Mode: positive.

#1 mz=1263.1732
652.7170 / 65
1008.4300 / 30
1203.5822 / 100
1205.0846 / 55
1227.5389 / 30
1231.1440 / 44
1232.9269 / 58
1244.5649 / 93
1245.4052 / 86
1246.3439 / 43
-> Tentative composition C86H152NO4+. Another ion of the same compound would help confirm this. Eluted at 4366 s.

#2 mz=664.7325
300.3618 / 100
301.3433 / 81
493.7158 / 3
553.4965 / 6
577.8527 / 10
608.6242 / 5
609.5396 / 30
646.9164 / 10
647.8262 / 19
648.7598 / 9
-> Likely inorganic or metal-containing ion. Eluted at 4502 s.

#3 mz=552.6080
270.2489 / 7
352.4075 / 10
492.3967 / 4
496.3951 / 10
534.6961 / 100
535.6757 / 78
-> Tentative composition C37H78NO+. Eluted at 4572 s.

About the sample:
Species: Homo sapiens
Mass spectrometer: LTQ Orbitrap Velos
Sample metadata: treatment: icMERS-CoV infection; material: primary lung fibroblasts; time: 24 h; method: lipidomics LC-MS/MS, positive mode, HSS T3, LTQ Orbitrap Velos
Study: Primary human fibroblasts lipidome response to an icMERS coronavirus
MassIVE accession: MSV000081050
